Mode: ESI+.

{"spectrum": 1, "z": "1+", "pepmass": 714.6183, "peaks": [[59.050,9999,"C3H7O+"],[117.091,5190,"C6H13O2+"],[184.073,2568,"C10H11NNaO+"],[233.175,2539],[175.133,2186],[268.264,2146,"C17H34NO+"],[57.034,1715,"C3H5O+"],[115.076,1676,"C6H11O2+"],[99.081,1095,"C6H11O+"],[101.060,1013,"C5H9O2+"],[87.045,987,"C4H7O2+"],[536.450,771,"C36H58NO2+"],[119.038,695]]}
Interpretation: Ion formula probably C47H81NNaO2+. This ion alone may not settle the call. (p = 0.63). It comes off at 6.8 min. CE 20.

{"spectrum": 2, "z": "1+", "pepmass": 692.6340, "peaks": [[71.063,9999],[59.050,6762,"C3H7O+"],[117.091,4257,"C6H13O2+"],[73.029,2384,"C3H5O2+"],[175.133,2278],[184.073,1907],[551.501,1797],[233.175,1654],[115.075,1549,"C6H11O2+"],[87.045,1517,"C4H7O2+"],[89.060,1360],[57.034,1079,"C3H5O+"],[57.071,897,"C4H9+"],[133.086,885]]}
Interpretation: Ion formula probably C47H82NO2+. A better scan would help confirm this. (p = 0.69). It comes off at 6.8 min. CE 20.

{"spectrum": 3, "z": "1+", "pepmass": 714.6183, "peaks": [[59.050,9999,"C3H7O+"],[117.091,4362,"C6H13O2+"],[175.133,3545],[184.074,1974],[99.081,1910,"C6H11O+"],[115.076,1783,"C6H11O2+"],[268.263,1606,"C17H34NO+"],[101.097,1593,"C6H13O+"],[233.174,1571],[57.034,1420,"C3H5O+"],[101.060,1236,"C5H9O2+"],[283.262,1168,"C18H35O2+"],[89.061,1105],[306.050,948]]}
Interpretation: Ion formula probably C47H81NNaO2+. This ion alone may not settle the call. (p = 0.56). It comes off at 6.8 min. CE 20.

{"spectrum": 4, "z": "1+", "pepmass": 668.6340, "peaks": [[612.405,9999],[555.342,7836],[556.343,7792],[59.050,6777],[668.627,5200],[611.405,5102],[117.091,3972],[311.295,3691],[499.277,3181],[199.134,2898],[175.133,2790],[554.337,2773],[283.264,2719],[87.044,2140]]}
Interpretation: Ion formula probably C45H82NO2+. Some main peaks are unassigned, so the spectrum may be mixed. It comes off at 6.8 min. CE 20.

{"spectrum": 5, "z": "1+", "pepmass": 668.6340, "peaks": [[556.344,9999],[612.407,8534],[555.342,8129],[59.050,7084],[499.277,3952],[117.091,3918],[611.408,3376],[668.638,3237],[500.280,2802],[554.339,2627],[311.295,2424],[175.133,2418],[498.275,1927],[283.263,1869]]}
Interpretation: Ion formula probably C45H82NO2+. Some main peaks are unassigned, so the spectrum may be mixed. It comes off at 6.8 min. CE 20.

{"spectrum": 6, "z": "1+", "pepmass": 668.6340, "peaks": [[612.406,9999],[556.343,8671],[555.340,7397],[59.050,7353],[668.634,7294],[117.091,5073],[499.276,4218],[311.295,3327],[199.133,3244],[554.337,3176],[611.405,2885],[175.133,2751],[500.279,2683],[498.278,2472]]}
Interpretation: Ion formula probably C45H82NO2+. Some main peaks are unassigned, so the spectrum may be mixed. It comes off at 6.9 min. CE 20.

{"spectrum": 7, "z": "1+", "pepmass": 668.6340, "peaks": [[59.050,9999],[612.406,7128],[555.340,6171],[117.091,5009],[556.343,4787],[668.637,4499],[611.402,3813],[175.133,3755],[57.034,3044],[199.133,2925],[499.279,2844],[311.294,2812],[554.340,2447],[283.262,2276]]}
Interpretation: Ion formula probably C45H82NO2+. Some main peaks are unassigned, so the spectrum may be mixed. It comes off at 6.9 min. CE 20.

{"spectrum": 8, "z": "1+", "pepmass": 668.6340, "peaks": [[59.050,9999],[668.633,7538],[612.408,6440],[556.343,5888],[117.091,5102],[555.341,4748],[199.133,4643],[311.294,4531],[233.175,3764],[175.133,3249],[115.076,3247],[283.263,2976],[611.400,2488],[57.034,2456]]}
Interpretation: Ion formula probably C45H82NO2+. Some main peaks are unassigned, so the spectrum may be mixed. It comes off at 7.0 min. CE 20.

{"spectrum": 9, "z": "1+", "pepmass": 714.6183, "peaks": [[59.050,9999,"C3H7O+"],[117.091,6718,"C6H13O2+"],[175.133,5043],[337.275,4943],[233.175,4082],[57.034,2898,"C3H5O+"],[115.076,2020,"C6H11O2+"],[455.340,1918],[101.096,1907,"C6H13O+"],[101.060,1814,"C5H9O2+"],[157.123,1741],[655.462,1694],[268.261,1606,"C17H34NO+"],[213.112,1586]]}
Interpretation: Ion formula probably C47H81NNaO2+. This ion alone may not settle the call. (p = 0.59). It comes off at 7.3 min. CE 20.

{"spectrum": 10, "z": "1+", "pepmass": 714.6183, "peaks": [[59.050,9999,"C3H7O+"],[117.092,6054,"C6H13O2+"],[175.133,3686],[337.274,2639],[233.176,2588],[115.076,2544,"C6H11O2+"],[679.556,2494],[469.354,2341],[213.112,1791],[441.322,1598],[101.060,1571,"C5H9O2+"],[300.865,1413],[246.186,1225,"C16H24NO+"],[371.101,1052]]}
Interpretation: Ion formula probably C47H81NNaO2+. This ion alone may not settle the call. (p = 0.58). It comes off at 7.3 min. CE 20.

{"spectrum": 11, "z": "1+", "pepmass": 714.6183, "peaks": [[59.050,9999,"C3H7O+"],[117.092,6298,"C6H13O2+"],[337.275,4738],[175.133,2995],[57.035,2549,"C3H5O+"],[115.076,2256,"C6H11O2+"],[133.086,2241],[233.175,2076],[99.081,1977,"C6H11O+"],[441.320,1908],[368.288,1865],[267.268,1842,"C18H35O+"],[57.071,1669,"C4H9+"],[636.825,1627]]}
Interpretation: Ion formula probably C47H81NNaO2+. This ion alone may not settle the call. (p = 0.63). It comes off at 7.3 min. CE 20.

{"spectrum": 12, "z": "1+", "pepmass": 714.6183, "peaks": [[59.050,9999,"C3H7O+"],[117.091,6293,"C6H13O2+"],[337.274,4025],[175.134,3315],[441.319,2937],[101.060,2505,"C5H9O2+"],[213.112,2439],[115.076,2049,"C6H11O2+"],[233.174,1593],[59.047,1390],[646.519,1323],[60.057,1293],[267.295,1235],[268.267,1223]]}
Interpretation: Ion formula probably C47H81NNaO2+. This ion alone may not settle the call. (p = 0.64). It comes off at 7.4 min. CE 20.

{"spectrum": 13, "z": "1+", "pepmass": 714.6183, "peaks": [[59.050,9999,"C3H7O+"],[117.091,5966,"C6H13O2+"],[337.273,4814],[213.112,4008],[469.352,2839],[175.133,2693],[101.060,2455,"C5H9O2+"],[523.471,2097],[233.174,2005],[455.335,1871],[115.076,1844,"C6H11O2+"],[441.316,1695],[348.237,1538],[268.266,1520,"C17H34NO+"]]}
Interpretation: Ion formula probably C47H81NNaO2+. This ion alone may not settle the call. (p = 0.60). It comes off at 7.4 min. CE 20.

{"spectrum": 14, "z": "1+", "pepmass": 714.6183, "peaks": [[71.064,9999],[59.050,5244,"C3H7O+"],[213.113,2834],[117.091,2184,"C6H13O2+"],[175.133,2044],[441.322,1914],[469.352,1755],[71.067,1725],[523.471,1620],[101.060,1122,"C5H9O2+"],[337.275,1061],[101.097,1039,"C6H13O+"],[233.175,936],[679.545,841]]}
Interpretation: Ion formula probably C47H81NNaO2+. This ion alone may not settle the call. (p = 0.52). It comes off at 7.5 min. CE 20.

{"spectrum": 15, "z": "1+", "pepmass": 714.6183, "peaks": [[59.050,9999,"C3H7O+"],[117.091,5346,"C6H13O2+"],[213.112,4008],[523.471,3830],[441.322,3066],[233.174,2866],[175.132,2839],[551.506,2440],[101.060,2247,"C5H9O2+"],[469.351,2175],[455.338,2048],[679.545,1675],[283.266,1500],[537.487,1489]]}
Interpretation: Ion formula probably C47H81NNaO2+. This ion alone may not settle the call. (p = 0.65). It comes off at 7.7 min. CE 20.

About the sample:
Organism: Homo sapiens
Acquired on: Thermo Q Exactive Plus Orbitrap
Material: adipose tissue
Clinical group: obese
Sample: depot location: Subcutaneous
Data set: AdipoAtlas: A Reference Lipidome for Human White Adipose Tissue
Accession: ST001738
